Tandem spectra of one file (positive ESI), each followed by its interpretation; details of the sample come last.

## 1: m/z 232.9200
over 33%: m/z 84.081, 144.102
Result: Likely inorganic or metal-containing ion. A better scan would help confirm this. (p = 0.78). tR 0.2 min.

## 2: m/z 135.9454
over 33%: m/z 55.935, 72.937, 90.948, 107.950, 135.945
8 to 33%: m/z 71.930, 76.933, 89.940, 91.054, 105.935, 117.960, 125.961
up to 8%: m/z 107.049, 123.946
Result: Likely inorganic or metal-containing ion. (p = 0.80). tR 0.1 min.

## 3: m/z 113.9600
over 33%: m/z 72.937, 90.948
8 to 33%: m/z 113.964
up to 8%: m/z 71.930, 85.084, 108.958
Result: Likely inorganic or metal-containing ion. (p = 0.80). tR 0.2 min.

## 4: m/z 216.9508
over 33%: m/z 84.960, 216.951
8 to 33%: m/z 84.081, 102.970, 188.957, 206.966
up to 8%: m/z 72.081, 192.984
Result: Likely inorganic or metal-containing ion. (p = 0.80). tR 0.2 min.

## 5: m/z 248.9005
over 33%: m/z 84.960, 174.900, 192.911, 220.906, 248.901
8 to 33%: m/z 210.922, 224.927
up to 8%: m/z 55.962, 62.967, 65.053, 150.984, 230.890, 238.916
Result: Likely inorganic or metal-containing ion. (p = 0.80). tR 0.1 min.

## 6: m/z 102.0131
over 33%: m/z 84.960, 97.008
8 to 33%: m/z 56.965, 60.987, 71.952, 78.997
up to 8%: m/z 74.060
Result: Likely inorganic or metal-containing ion. (p = 0.80). tR 0.2 min.

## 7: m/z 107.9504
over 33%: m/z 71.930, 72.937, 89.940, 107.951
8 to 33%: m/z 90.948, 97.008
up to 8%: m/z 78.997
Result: Likely inorganic or metal-containing ion. (p = 0.80). tR 0.1 min.

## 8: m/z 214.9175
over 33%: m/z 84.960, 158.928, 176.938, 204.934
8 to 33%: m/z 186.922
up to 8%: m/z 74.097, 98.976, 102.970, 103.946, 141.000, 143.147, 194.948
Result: Likely inorganic or metal-containing ion. (p = 0.80). tR 0.1 min.

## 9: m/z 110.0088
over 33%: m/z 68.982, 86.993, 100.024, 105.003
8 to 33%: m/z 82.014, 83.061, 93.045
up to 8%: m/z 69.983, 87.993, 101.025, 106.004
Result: Probably not a sample metabolite as such: magnesium adduct ion, MgC3H4NO2+. (p = 0.96). tR 0.2 min.

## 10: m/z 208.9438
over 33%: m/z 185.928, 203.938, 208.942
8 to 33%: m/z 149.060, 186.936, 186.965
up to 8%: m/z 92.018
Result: Likely inorganic or metal-containing ion. (p = 0.80). tR 0.1 min.

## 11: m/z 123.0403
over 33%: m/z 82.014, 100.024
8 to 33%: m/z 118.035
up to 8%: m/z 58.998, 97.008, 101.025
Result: Probably not a sample metabolite as such: magnesium adduct ion, MgC4H7N2O+. (p = 0.89). tR 0.2 min.

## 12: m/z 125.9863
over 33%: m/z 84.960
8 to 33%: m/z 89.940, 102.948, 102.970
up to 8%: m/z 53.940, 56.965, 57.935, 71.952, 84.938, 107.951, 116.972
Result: Likely inorganic or metal-containing ion. (p = 0.80). tR 0.1 min.

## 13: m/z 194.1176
over 33%: m/z 135.044 [C8H7O2+ (loss of C3H9N)], 194.118 [precursor]
8 to 33%: m/z 58.066 [C3H8N+ (loss of C8H8O2)]
up to 8%: m/z 107.049 [C7H7O+ (loss of C4H9NO)], 136.047
Result: [M]+ of C11H16NO2; best candidate, uncertain: (4-carboxyphenyl)methyl-trimethylazanium, C[N+](C)(C)Cc1ccc(C(=O)O)cc1. (p = 0.58). tR 0.1 min.
Ranked candidates for C11H16NO2 [M]+: (4-carboxyphenyl)methyl-trimethylazanium, C[N+](C)(C)Cc1ccc(C(=O)O)cc1 58% | (3-carboxyphenyl)methyl-trimethylazanium, C[N+](C)(C)Cc1cccc(C(=O)O)c1 6% | something else 36%

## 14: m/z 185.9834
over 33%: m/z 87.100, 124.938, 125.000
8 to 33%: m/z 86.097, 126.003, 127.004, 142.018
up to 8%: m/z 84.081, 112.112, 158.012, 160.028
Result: Likely inorganic or metal-containing ion. A better scan would help confirm this. (p = 0.78). tR 0.2 min.

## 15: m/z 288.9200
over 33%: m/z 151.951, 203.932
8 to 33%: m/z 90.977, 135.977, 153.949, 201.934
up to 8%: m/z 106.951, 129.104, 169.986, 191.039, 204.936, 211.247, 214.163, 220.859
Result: Likely inorganic or metal-containing ion. (p = 0.80). tR 0.2 min.

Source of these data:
Organism or sample type: Mus musculus
Instrument: Q Exactive
Preparation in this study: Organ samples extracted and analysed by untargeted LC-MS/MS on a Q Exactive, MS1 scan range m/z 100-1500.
Sex: female
Title: ABX 3D Mouse Plates 22-28
